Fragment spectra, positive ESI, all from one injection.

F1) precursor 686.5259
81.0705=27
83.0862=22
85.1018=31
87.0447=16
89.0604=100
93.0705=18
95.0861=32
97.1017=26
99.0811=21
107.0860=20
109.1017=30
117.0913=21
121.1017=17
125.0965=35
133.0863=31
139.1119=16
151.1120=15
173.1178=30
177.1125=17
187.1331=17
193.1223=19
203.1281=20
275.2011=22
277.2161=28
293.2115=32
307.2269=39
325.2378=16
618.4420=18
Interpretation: Small ions: 173.1178 C9H17O3+, 151.1120 C10H15O+, 139.1119 C9H15O+, 133.0863 C6H13O3+, 125.0965 C8H13O+, 121.1017 C9H13+, 117.0913 C6H13O2+, 109.1017 C8H13+, 107.0860 C8H11+, 99.0811 C6H11O+, 97.1017 C7H13+, 95.0861 C7H11+, 93.0705 C7H9+, 89.0604 C4H9O2+, 87.0447 C4H7O2+, 85.1018 C6H13+, 83.0862 C6H11+, 81.0705 C6H9+. Commonly read as 133.0863 (polyethylene glycol unit), 89.0604 (polyethylene glycol unit), though other structures fit. Retention time: 622 s.

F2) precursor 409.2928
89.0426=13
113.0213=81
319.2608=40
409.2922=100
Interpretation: Likely formula C22H42O5 ([M+Na]+, ion C22H42NaO5+). Retention time: 628 s.
Peak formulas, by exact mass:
- 409.2922 C22H42NaO5+ (precursor)
- 319.2608 C19H36NaO2+ (C3H6O3 lost)
- 113.0213 C3H6NaO3+

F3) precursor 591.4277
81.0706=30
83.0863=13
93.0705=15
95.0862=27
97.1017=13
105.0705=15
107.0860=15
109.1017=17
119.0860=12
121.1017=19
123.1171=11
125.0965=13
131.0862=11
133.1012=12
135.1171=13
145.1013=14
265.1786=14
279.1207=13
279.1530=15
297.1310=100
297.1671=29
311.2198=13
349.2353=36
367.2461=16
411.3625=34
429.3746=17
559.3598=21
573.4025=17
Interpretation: Losses from the precursor: C6H10O5 to 429.3746. Small ions: 145.1013 C11H13+, 135.1171 C10H15+, 133.1012 C10H13+, 131.0862 C10H11+, 125.0965 C8H13O+, 123.1171 C9H15+, 121.1017 C9H13+, 119.0860 C9H11+, 109.1017 C8H13+, 107.0860 C8H11+, 105.0705 C8H9+, 97.1017 C7H13+, 95.0862 C7H11+, 93.0705 C7H9+, 83.0863 C6H11+, 81.0706 C6H9+. Retention time: 629 s.

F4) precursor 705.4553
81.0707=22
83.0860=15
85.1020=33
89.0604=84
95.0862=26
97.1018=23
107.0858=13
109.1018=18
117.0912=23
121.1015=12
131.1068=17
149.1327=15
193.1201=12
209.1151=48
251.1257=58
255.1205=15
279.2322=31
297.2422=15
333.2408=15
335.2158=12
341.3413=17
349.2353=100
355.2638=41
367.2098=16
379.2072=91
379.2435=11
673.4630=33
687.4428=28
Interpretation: Small ions: 149.1327 C11H17+, 131.1068 C7H15O2+, 121.1015 C9H13+, 117.0912 C6H13O2+, 109.1018 C8H13+, 107.0858 C8H11+, 97.1018 C7H13+, 95.0862 C7H11+, 89.0604 C4H9O2+, 85.1020 C6H13+, 83.0860 C6H11+, 81.0707 C6H9+. Commonly read as 89.0604 (polyethylene glycol unit), though other structures fit. Formula candidates: C38H66NaO10+ (95% of fragment height). Retention time: 629 s.

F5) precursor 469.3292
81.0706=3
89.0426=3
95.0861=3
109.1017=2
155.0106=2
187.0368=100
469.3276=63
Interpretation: Best ion formula, uncertain: C28H46NaO4+. Another ion of the same compound would help confirm this. Retention time: 629 s.
Peak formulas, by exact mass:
- 469.3276 C28H46NaO4+ (precursor)
- 187.0368 C9H8NaO3+

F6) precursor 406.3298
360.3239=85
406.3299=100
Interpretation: Likely formula C23H45NO3 ([M+Na]+, ion C23H45NNaO3+). Another ion of the same compound would help confirm this. Retention time: 633 s.
Peak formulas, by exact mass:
- 406.3299 C23H45NNaO3+ (precursor)
- 360.3239 C22H43NNaO+ (CH2O2 lost)

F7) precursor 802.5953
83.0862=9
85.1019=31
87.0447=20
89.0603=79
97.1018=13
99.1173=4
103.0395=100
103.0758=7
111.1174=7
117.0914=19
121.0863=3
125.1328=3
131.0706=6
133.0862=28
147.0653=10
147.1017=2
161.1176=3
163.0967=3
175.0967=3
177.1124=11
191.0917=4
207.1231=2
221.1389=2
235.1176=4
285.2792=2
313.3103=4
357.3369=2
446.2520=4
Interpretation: Small ions: 133.0862 C6H13O3+, 131.0706 C6H11O3+, 117.0914 C6H13O2+, 111.1174 C8H15+, 103.0758 C5H11O2+, 103.0395 C4H7O3+, 97.1018 C7H13+, 89.0603 C4H9O2+, 87.0447 C4H7O2+, 85.1019 C6H13+, 83.0862 C6H11+. Commonly read as 133.0862 (polyethylene glycol unit), 89.0603 (polyethylene glycol unit), though other structures fit. Retention time: 634 s.

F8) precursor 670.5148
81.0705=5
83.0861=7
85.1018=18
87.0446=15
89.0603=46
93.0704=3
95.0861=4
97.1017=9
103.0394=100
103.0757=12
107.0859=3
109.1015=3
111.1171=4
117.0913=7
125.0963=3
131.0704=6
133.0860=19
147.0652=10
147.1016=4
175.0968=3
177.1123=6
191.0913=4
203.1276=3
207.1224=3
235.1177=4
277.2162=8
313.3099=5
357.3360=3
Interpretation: Small ions: 133.0860 C6H13O3+, 131.0704 C6H11O3+, 117.0913 C6H13O2+, 103.0757 C5H11O2+, 103.0394 C4H7O3+, 97.1017 C7H13+, 89.0603 C4H9O2+, 87.0446 C4H7O2+, 85.1018 C6H13+, 83.0861 C6H11+. Commonly read as 133.0860 (polyethylene glycol unit), 89.0603 (polyethylene glycol unit), though other structures fit. Retention time: 635 s.

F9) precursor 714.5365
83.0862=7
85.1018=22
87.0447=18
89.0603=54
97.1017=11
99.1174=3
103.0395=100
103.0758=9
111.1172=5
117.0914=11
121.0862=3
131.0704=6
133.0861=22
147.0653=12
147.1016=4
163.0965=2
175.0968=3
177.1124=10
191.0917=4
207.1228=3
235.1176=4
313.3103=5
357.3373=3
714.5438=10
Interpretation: Tentatively CCCCCCCCCCCCCCCCOCCOCCOCCOCCOCCOCCOCCOCCOCCOCC(=O)O or a related isomer (C36H72O12, [M+NH4]+). Retention time: 636 s.
Structure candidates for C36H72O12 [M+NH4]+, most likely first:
- CCCCCCCCCCCCCCCCOCCOCCOCCOCCOCCOCCOCCOCCOCCOCC(=O)O, p=53%
- something else, p=47%
Peak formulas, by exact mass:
- 714.5438 C36H76NO12+ (precursor)
- 313.3103 C20H41O2+
- 235.1176 C10H19O6+
- 191.0917 C8H15O5+
- 177.1124 C8H17O4+
- 147.1016 C7H15O3+
- 147.0653 C6H11O4+
- 133.0861 C6H13O3+
- 131.0704 C6H11O3+
- 117.0914 C6H13O2+
- 111.1172 C8H15+
- 103.0758 C5H11O2+
- 103.0395 C4H7O3+
- 97.1017 C7H13+
- 89.0603 C4H9O2+
- 87.0447 C4H7O2+
- 85.1018 C6H13+
- 83.0862 C6H11+

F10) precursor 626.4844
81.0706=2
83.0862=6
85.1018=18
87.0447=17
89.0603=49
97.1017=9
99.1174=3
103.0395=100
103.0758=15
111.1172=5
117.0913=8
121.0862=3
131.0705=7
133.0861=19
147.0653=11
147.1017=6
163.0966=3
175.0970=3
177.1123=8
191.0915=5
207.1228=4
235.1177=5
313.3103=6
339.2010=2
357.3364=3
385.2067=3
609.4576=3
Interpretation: Tentatively CCCCCCCCCCCCCCCCOCCOCCOCCOCCOCCOCCOCCOCC(=O)O or a related isomer (C32H64O10, [M+NH4]+). Retention time: 637 s.
Structure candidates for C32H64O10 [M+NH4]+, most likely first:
- CCCCCCCCCCCCCCCCOCCOCCOCCOCCOCCOCCOCCOCC(=O)O, p=68%
- something else, p=32%
Peak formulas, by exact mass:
- 313.3103 C20H41O2+
- 235.1177 C10H19O6+
- 191.0915 C8H15O5+
- 177.1123 C8H17O4+
- 147.1017 C7H15O3+
- 147.0653 C6H11O4+
- 133.0861 C6H13O3+
- 131.0705 C6H11O3+
- 117.0913 C6H13O2+
- 111.1172 C8H15+
- 103.0758 C5H11O2+
- 103.0395 C4H7O3+
- 97.1017 C7H13+
- 89.0603 C4H9O2+
- 87.0447 C4H7O2+
- 85.1018 C6H13+
- 83.0862 C6H11+

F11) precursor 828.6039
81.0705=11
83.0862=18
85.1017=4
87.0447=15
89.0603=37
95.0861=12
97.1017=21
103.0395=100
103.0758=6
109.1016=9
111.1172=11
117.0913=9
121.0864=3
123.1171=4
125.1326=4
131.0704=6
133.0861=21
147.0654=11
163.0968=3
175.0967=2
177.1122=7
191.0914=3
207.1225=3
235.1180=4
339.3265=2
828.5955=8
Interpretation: Best ion formula, uncertain: C42H86NO14+. Another ion of the same compound would help confirm this. Retention time: 637 s.
Peak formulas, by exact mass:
- 177.1122 C8H17O4+
- 147.0654 C6H11O4+
- 133.0861 C6H13O3+
- 131.0704 C6H11O3+
- 123.1171 C9H15+
- 117.0913 C6H13O2+
- 111.1172 C8H15+
- 109.1016 C8H13+
- 103.0758 C5H11O2+
- 103.0395 C4H7O3+
- 97.1017 C7H13+
- 95.0861 C7H11+
- 89.0603 C4H9O2+
- 87.0447 C4H7O2+
- 83.0862 C6H11+
- 81.0705 C6H9+

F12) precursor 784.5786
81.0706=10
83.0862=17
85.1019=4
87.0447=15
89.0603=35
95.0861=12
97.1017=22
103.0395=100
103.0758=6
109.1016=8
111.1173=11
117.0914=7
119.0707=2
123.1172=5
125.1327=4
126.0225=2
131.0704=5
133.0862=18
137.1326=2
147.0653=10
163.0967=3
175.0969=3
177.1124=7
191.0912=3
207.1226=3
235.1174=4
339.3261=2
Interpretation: [M+NH4]+ of C40H78O13; probably CCCCCCCCC=CCCCCCCCCOCCOCCOCCOCCOCCOCCOCCOCCOCCOCCOCC(=O)O or a near isomer. Likely class: Carboxylic acids and derivatives. Retention time: 638 s.
Structure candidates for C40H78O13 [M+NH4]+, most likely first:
- CCCCCCCCC=CCCCCCCCCOCCOCCOCCOCCOCCOCCOCCOCCOCCOCCOCC(=O)O, p=73%
- something else, p=27%
Peak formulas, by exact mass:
- 235.1174 C10H19O6+
- 177.1124 C8H17O4+
- 147.0653 C6H11O4+
- 133.0862 C6H13O3+
- 131.0704 C6H11O3+
- 123.1172 C9H15+
- 117.0914 C6H13O2+
- 111.1173 C8H15+
- 109.1016 C8H13+
- 103.0758 C5H11O2+
- 103.0395 C4H7O3+
- 97.1017 C7H13+
- 95.0861 C7H11+
- 89.0603 C4H9O2+
- 87.0447 C4H7O2+
- 83.0862 C6H11+
- 81.0706 C6H9+

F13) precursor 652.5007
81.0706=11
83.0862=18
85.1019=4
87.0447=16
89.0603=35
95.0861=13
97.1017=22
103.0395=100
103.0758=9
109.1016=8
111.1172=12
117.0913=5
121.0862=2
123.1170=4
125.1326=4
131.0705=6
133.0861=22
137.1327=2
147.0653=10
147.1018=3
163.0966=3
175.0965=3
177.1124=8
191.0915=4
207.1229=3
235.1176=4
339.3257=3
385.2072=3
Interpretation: Likely formula C34H66O10 ([M+NH4]+, ion C34H70NO10+). Retention time: 639 s.
Structure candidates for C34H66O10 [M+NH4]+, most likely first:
- CCCCCCCCC=CCCCCCCCCOCCOCCOCCOCCOCCOCCOCCOCC(=O)O (in silico), p=21%
- something else, p=79%
Peak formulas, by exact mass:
- 147.0653 C6H11O4+
- 131.0705 C6H11O3+
- 123.1170 C9H15+
- 117.0913 C6H13O2+
- 111.1172 C8H15+
- 109.1016 C8H13+
- 103.0758 C5H11O2+
- 103.0395 C4H7O3+
- 97.1017 C7H13+
- 95.0861 C7H11+
- 87.0447 C4H7O2+
- 83.0862 C6H11+
- 81.0706 C6H9+

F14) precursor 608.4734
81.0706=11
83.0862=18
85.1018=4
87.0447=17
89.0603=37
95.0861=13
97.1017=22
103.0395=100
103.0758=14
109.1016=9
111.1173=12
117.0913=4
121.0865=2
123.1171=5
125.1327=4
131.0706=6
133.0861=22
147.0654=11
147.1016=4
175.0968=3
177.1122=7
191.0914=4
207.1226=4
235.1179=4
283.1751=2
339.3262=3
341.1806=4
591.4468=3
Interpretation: Likely formula C32H62O9 ([M+NH4]+, ion C32H66NO9+). Retention time: 639 s.
Structure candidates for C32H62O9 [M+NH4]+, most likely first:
- CCCCCCCCC=CCCCCCCCCOCCOCCOCCOCCOCCOCCOCC(=O)O (in silico), p=21%
- something else, p=79%
Peak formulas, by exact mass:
- 341.1806 C14H29O9+
- 147.0654 C6H11O4+
- 131.0706 C6H11O3+
- 125.1327 C9H17+
- 123.1171 C9H15+
- 111.1173 C8H15+
- 109.1016 C8H13+
- 103.0758 C5H11O2+
- 103.0395 C4H7O3+
- 97.1017 C7H13+
- 95.0861 C7H11+
- 87.0447 C4H7O2+
- 83.0862 C6H11+
- 81.0706 C6H9+

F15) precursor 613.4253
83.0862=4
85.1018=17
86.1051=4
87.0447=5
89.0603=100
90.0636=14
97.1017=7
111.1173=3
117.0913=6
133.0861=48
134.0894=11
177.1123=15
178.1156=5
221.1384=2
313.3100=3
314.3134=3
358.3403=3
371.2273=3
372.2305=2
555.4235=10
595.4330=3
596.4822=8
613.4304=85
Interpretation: Small ions: 133.0861 C6H13O3+, 117.0913 C6H13O2+, 97.1017 C7H13+, 89.0603 C4H9O2+, 87.0447 C4H7O2+, 85.1018 C6H13+. Commonly read as 133.0861 (polyethylene glycol unit), 89.0603 (polyethylene glycol unit), though other structures fit. Retention time: 639 s.

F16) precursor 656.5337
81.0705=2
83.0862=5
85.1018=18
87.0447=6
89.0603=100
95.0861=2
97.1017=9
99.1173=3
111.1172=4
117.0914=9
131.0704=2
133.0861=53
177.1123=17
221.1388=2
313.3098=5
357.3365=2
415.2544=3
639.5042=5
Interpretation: Tentatively CCCCCCCCCCCCCCCCOCCOCCOCCOCCOCCOCCOCCOCCOCCO or a related isomer (C34H70O10, [M+NH4]+). Retention time: 640 s.
Structure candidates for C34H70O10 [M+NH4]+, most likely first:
- CCCCCCCCCCCCCCCCOCCOCCOCCOCCOCCOCCOCCOCCOCCO, p=67%
- something else, p=33%
Peak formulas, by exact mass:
- 639.5042 C34H71O10+ (NH3 lost)
- 313.3098 C20H41O2+
- 117.0914 C6H13O2+
- 111.1172 C8H15+
- 97.1017 C7H13+
- 87.0447 C4H7O2+
- 85.1018 C6H13+
- 83.0862 C6H11+

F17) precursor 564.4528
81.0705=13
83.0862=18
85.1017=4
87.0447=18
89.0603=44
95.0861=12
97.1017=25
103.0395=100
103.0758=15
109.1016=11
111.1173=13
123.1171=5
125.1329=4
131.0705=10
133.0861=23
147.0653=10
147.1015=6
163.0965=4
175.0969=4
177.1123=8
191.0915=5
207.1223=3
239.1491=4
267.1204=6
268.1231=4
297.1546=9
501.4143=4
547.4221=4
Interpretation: Small ions: 133.0861 C6H13O3+, 131.0705 C6H11O3+, 123.1171 C9H15+, 111.1173 C8H15+, 109.1016 C8H13+, 103.0758 C5H11O2+, 103.0395 C4H7O3+, 97.1017 C7H13+, 95.0861 C7H11+, 89.0603 C4H9O2+, 87.0447 C4H7O2+, 83.0862 C6H11+, 81.0705 C6H9+. Commonly read as 133.0861 (polyethylene glycol unit), 89.0603 (polyethylene glycol unit), though other structures fit. Retention time: 640 s.

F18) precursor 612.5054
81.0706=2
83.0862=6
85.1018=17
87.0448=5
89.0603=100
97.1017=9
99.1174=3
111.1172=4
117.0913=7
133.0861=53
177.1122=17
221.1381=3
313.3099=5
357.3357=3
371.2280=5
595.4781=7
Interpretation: Tentatively CCCCCCCCCCCCCCCCOCCOCCOCCOCCOCCOCCOCCOCCO or a related isomer (C32H66O9, [M+NH4]+). Retention time: 641 s.
Structure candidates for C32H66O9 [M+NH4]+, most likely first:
- CCCCCCCCCCCCCCCCOCCOCCOCCOCCOCCOCCOCCOCCO, p=54%
- something else, p=46%
Peak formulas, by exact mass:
- 595.4781 C32H67O9+ (NH3 lost)
- 371.2280 C16H35O9+
- 313.3099 C20H41O2+
- 117.0913 C6H13O2+
- 111.1172 C8H15+
- 97.1017 C7H13+
- 87.0448 C4H7O2+
- 85.1018 C6H13+
- 83.0862 C6H11+

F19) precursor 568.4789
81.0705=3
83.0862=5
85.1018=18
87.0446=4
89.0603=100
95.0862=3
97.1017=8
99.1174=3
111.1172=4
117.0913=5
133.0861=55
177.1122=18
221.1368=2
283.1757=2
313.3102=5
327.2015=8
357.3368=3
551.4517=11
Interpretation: Tentatively CCCCCCCCCCCCCCCCOCCOCCOCCOCCOCCOCCOCCO or a related isomer (C30H62O8, [M+NH4]+). Likely class: Organooxygen compounds. Retention time: 642 s.
Structure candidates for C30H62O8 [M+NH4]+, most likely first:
- CCCCCCCCCCCCCCCCOCCOCCOCCOCCOCCOCCOCCO, p=70%
- something else, p=30%
Peak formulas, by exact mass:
- 551.4517 C30H63O8+ (NH3 lost)
- 327.2015 C14H31O8+
- 117.0913 C6H13O2+
- 111.1172 C8H15+
- 97.1017 C7H13+
- 85.1018 C6H13+
- 83.0862 C6H11+

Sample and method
Organism or sample type: Mus musculus
Mass spectrometer: Q Exactive
Preparation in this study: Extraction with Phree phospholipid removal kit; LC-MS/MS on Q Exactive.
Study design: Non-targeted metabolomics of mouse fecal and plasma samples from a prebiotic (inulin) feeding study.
Material: feces
Treatment: inulin prebiotic
Extract: Phree phospholipid removal kit
Data set: Plasma and Fecal Samples
Keywords: metabolomics, plasma
Repository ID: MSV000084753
